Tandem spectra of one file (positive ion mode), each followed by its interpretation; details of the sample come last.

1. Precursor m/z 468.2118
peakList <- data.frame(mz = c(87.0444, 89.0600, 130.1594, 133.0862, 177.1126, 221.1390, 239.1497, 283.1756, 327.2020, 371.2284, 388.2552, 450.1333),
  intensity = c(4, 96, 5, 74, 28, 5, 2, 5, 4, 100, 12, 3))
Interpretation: Mass differences fit SO3 to 388.2552. [M+NH4]+ of C16H34O12S; best candidate, uncertain: O=S(=O)(O)OCCOCCOCCOCCOCCOCCOCCOCCO. (p = 0.66). Eluted at 3.1 min.
Possible structures for C16H34O12S [M+NH4]+ (probability): O=S(=O)(O)OCCOCCOCCOCCOCCOCCOCCOCCO: 66% | not listed: 34%

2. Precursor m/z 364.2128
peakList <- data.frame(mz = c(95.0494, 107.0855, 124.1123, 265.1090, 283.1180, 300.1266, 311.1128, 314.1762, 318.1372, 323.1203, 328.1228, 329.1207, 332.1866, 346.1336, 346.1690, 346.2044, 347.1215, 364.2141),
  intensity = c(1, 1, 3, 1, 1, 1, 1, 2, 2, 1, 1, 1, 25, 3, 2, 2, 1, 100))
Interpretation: Mass differences fit CH4O to 332.1866. C20H30NO5+; most likely C20H29NO5 as [M+H]+. No structure assigned. (p = 0.76). Eluted at 3.5 min.

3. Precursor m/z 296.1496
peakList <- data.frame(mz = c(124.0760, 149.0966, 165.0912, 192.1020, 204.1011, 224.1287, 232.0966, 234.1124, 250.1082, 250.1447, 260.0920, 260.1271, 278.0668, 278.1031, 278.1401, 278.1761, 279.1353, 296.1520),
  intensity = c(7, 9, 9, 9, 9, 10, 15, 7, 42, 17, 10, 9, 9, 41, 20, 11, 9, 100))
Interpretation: Mass differences fit H2O to 278.1401, CH2O2 to 250.1447, C2H6O to 250.1082. By mass alone: 149.0966 C10H13O+, 124.0760 C7H10NO+. Eluted at 3.3 min.

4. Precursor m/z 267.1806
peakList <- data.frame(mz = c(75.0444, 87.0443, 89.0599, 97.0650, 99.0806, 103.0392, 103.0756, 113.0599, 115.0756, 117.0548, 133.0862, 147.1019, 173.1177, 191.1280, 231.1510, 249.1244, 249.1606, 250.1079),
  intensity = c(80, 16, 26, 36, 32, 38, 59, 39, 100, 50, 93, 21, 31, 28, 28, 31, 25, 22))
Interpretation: By mass alone: 147.1019 C7H15O3+, 133.0862 C6H13O3+, 103.0756 C5H11O2+, 89.0599 C4H9O2+, 75.0444 C3H7O2+. Commonly read as 133.0862 (polyethylene glycol unit), 89.0599 (polyethylene glycol unit), though other structures fit. Ranked ion formulas (unconfirmed): C12H27O6+ (80% of fragment height). The first would be C12H26O6 as [M+H]+. Eluted at 3.4 min.

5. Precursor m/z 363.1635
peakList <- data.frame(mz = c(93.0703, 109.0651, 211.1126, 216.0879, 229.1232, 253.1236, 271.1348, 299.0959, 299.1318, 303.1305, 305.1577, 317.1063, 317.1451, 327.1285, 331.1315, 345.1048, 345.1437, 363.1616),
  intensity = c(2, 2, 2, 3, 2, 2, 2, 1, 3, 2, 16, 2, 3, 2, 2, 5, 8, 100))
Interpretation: Tentative composition C14H28NaO9+. This ion alone may not settle the call. Eluted at 3.4 min.

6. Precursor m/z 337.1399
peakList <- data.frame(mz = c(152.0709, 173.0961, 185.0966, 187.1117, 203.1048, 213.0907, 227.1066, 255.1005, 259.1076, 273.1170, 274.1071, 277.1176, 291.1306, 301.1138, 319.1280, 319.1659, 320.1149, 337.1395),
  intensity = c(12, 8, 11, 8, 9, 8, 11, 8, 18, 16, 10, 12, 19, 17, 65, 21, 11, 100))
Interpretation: Mass differences fit C2H4O2 to 277.1176. C16H21N2O6+; most likely C16H20N2O6 as [M+H]+. No structure assigned. Eluted at 3.3 min.

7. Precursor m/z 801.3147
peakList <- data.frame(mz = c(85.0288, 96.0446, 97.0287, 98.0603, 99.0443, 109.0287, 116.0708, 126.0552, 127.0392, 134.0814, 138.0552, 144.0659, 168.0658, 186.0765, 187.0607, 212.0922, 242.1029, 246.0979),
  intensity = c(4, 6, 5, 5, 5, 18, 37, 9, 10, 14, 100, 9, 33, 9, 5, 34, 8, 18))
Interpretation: Tentative composition C32H53N2O21+. (p = 0.65). Eluted at 3.3 min.

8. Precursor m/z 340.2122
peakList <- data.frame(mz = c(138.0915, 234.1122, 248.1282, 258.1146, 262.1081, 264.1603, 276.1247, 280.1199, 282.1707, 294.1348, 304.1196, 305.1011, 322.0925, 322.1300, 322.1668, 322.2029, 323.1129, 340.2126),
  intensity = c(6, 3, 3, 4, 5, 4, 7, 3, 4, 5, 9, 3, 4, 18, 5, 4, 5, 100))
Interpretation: Mass differences fit H2O to 322.2029. By mass alone: 138.0915 C8H12NO+. Eluted at 3.5 min.

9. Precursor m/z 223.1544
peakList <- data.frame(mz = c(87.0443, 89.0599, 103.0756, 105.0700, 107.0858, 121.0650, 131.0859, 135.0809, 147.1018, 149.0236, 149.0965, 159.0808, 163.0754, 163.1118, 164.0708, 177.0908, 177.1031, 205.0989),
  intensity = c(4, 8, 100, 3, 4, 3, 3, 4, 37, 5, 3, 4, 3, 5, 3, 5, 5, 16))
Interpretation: [M+H]+ of C10H22O5; a weak lead is Tetraglyme, COCCOCCOCCOCCOC or something close to it. (p = 0.68). Eluted at 3.4 min.
Possible structures for C10H22O5 [M+H]+ (probability): Tetraglyme, COCCOCCOCCOCCOC: 19% | not listed: 81%

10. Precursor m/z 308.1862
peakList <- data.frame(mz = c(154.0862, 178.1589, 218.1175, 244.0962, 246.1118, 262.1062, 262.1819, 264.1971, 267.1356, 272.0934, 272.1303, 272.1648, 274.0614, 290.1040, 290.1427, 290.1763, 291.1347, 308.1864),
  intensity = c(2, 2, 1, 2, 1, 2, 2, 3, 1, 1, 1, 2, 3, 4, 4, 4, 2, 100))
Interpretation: Mass differences fit H2O to 290.1763, 2 H2O to 272.1648, CO2 to 264.1971, CH2O2 to 262.1819. Composition C17H26NO4+; not identified further. A better scan would help confirm this. Eluted at 3.4 min.

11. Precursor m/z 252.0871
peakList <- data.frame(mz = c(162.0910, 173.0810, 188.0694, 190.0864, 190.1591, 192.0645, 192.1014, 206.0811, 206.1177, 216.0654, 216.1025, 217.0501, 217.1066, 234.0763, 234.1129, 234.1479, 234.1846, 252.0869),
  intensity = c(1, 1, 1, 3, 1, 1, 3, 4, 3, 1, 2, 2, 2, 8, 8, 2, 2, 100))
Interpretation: Mass differences fit H2O to 234.0763, H2O + NH3 to 217.0501, 2 H2O to 216.0654, CH2O2 to 206.0811. By mass alone: 173.0810 C8H13O4+. Eluted at 3.5 min.

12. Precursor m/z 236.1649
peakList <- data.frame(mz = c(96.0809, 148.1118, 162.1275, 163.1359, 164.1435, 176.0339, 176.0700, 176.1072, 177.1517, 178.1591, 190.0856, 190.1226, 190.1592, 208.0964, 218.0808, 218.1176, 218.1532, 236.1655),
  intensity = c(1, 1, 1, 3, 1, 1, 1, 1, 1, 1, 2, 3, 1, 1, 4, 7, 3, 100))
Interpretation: Mass differences fit H2O to 218.1532, CH2O2 to 190.1592, C2H6O to 190.1226. Composition C14H22NO2+; not identified further. Eluted at 3.4 min.

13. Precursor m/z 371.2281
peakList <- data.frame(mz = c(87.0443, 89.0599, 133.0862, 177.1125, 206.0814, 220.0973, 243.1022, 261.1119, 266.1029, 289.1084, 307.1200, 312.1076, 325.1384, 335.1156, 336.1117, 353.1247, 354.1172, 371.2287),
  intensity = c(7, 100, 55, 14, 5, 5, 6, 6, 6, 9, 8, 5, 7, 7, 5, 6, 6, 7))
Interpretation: [M+H]+ of C16H34O9; best candidate, uncertain: Octaethylene glycol, OCCOCCOCCOCCOCCOCCOCCOCCO. (p = 0.63). Eluted at 3.1 min.
Possible structures for C16H34O9 [M+H]+ (probability): Octaethylene glycol, OCCOCCOCCOCCOCCOCCOCCOCCO: 63% | not listed: 37%

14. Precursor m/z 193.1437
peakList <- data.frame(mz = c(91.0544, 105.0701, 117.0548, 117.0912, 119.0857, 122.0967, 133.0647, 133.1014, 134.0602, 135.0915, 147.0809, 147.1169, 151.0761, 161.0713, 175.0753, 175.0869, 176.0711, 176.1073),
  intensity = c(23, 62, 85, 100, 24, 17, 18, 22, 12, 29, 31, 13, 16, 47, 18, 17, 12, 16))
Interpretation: By mass alone: 135.0915 C8H11N2+, 122.0967 C8H12N+, 117.0912 C6H13O2+. Eluted at 3.4 min.

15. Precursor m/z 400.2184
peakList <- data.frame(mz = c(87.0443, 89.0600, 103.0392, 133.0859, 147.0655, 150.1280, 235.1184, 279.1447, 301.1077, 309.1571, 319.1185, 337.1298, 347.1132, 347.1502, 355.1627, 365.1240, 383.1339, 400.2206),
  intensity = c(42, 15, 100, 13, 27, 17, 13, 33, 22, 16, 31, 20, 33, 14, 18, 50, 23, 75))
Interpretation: C16H34NO10+; most likely C16H30O10 as [M+NH4]+. No structure assigned. Likely class: Carboxylic acids and derivatives. (p = 0.86). Eluted at 3.4 min.

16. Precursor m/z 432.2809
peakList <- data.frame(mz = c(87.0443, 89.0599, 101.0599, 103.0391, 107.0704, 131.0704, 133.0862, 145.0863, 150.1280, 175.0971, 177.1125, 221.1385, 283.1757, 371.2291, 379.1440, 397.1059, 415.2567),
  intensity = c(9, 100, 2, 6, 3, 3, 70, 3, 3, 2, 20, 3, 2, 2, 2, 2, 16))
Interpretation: Likely Nonaethylene glycol, OCCOCCOCCOCCOCCOCCOCCOCCOCCO (C18H38O10, [M+NH4]+). Likely class: Organooxygen compounds. (p = 0.72). Eluted at 3.4 min.
Possible structures for C18H38O10 [M+NH4]+ (probability): Nonaethylene glycol, OCCOCCOCCOCCOCCOCCOCCOCCOCCO: 72% | not listed: 28%

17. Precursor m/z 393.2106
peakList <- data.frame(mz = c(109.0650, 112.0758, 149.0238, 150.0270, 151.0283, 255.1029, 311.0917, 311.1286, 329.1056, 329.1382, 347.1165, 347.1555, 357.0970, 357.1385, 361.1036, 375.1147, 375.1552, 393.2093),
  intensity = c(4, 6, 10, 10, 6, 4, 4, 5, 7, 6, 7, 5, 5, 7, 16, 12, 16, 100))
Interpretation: By mass alone: 112.0758 C6H10NO+, 109.0650 C7H9O+. Eluted at 3.2 min.

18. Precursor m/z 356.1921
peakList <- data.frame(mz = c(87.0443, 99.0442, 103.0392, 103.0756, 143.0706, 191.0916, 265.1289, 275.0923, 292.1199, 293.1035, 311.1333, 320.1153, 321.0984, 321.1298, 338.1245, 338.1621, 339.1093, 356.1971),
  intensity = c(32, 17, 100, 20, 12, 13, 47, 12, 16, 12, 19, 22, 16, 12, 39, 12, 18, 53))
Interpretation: Mass differences fit C2H7N to 311.1333, C3H9NO2 to 265.1289. By mass alone: 143.0706 C7H11O3+, 103.0756 C5H11O2+, 103.0392 C4H7O3+, 99.0442 C5H7O2+, 87.0443 C4H7O2+. Eluted at 3.1 min.

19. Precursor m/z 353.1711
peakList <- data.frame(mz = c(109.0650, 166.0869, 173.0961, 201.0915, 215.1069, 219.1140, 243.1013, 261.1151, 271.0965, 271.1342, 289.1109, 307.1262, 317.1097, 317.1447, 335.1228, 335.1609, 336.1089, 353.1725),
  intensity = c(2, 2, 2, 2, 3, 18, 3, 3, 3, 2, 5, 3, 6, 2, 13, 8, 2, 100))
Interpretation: Mass differences fit H2O to 335.1609. By mass alone: 166.0869 C9H12NO2+, 109.0650 C7H9O+. Eluted at 3.2 min.

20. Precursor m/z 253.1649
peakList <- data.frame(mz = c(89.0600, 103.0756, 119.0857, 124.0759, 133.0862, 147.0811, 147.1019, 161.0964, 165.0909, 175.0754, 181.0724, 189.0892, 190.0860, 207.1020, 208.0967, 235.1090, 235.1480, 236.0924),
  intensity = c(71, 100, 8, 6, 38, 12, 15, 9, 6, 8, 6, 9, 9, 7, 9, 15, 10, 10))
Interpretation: By mass alone: 147.1019 C7H15O3+, 133.0862 C6H13O3+, 103.0756 C5H11O2+, 89.0600 C4H9O2+. Commonly read as 133.0862 (polyethylene glycol unit), 89.0600 (polyethylene glycol unit), though other structures fit. Ranked ion formulas (unconfirmed): C11H25O6+ (49% of fragment height). The first would be C11H24O6 as [M+H]+. Eluted at 3.2 min.

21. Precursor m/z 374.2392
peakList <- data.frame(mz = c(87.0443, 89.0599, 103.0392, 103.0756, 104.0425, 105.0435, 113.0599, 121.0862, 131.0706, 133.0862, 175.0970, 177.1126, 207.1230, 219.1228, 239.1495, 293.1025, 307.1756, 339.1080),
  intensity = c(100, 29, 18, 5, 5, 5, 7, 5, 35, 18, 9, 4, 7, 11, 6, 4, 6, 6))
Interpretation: Tentative composition C15H36NO9+. (p = 0.66). Eluted at 3.5 min.
Possible structures for C15H32O9 [M+NH4]+ (probability): COC(O)COCCOCCOCCOCCOCCOCCO: 41% | not listed: 59%

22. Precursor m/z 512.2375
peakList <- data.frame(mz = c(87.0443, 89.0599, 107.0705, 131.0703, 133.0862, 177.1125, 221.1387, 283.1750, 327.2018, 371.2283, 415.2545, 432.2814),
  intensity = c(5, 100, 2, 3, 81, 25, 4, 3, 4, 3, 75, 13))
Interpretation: Mass differences fit SO3 to 432.2814. Likely O=S(=O)(O)OCCOCCOCCOCCOCCOCCOCCOCCOCCO (C18H38O13S, [M+NH4]+). (p = 0.72). Eluted at 3.4 min.
Possible structures for C18H38O13S [M+NH4]+ (probability): O=S(=O)(O)OCCOCCOCCOCCOCCOCCOCCOCCOCCO: 72% | not listed: 28%

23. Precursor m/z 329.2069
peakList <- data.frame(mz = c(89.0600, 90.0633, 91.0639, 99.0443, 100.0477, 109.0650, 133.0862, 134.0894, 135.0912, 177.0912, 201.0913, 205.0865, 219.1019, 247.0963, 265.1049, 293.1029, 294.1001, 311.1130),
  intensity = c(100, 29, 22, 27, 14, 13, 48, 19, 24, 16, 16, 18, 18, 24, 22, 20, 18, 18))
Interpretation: By mass alone: 133.0862 C6H13O3+, 109.0650 C7H9O+, 99.0443 C5H7O2+, 89.0600 C4H9O2+. Commonly read as 133.0862 (polyethylene glycol unit), 89.0600 (polyethylene glycol unit), though other structures fit. Eluted at 3.3 min.

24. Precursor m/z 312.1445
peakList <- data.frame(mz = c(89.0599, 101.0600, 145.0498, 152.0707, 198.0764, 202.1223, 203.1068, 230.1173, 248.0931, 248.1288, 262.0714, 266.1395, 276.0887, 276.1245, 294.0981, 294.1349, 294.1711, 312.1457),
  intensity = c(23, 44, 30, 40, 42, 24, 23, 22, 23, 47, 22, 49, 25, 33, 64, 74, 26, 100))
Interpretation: Mass differences fit H2O to 294.1349, 2 H2O to 276.1245, CH2O2 to 266.1395, CH2O2 + H2O to 248.1288. C15H22NO6+; most likely C15H21NO6 as [M+H]+. No structure assigned. (p = 0.84). Eluted at 3.3 min.
Possible structures for C15H21NO6 [M+H]+ (probability): Domoic acid, CC(=CC=CC(C)C(=O)O)C1CNC(C(=O)O)C1CC(=O)O: 40% | not listed: 60%

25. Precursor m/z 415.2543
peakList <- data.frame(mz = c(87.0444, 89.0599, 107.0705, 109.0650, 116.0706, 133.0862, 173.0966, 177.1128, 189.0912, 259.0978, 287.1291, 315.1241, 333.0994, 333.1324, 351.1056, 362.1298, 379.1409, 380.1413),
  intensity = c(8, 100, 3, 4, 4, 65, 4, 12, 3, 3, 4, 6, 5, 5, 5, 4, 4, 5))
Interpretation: [M+H]+ of C18H38O10; best candidate, uncertain: Nonaethylene glycol, OCCOCCOCCOCCOCCOCCOCCOCCOCCO. Likely class: Organooxygen compounds. (p = 0.62). Eluted at 3.5 min.
Possible structures for C18H38O10 [M+H]+ (probability): Nonaethylene glycol, OCCOCCOCCOCCOCCOCCOCCOCCOCCO: 62% | not listed: 38%

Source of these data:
Source given for the study: environmental samples
MS platform: Q Exactive
Preparation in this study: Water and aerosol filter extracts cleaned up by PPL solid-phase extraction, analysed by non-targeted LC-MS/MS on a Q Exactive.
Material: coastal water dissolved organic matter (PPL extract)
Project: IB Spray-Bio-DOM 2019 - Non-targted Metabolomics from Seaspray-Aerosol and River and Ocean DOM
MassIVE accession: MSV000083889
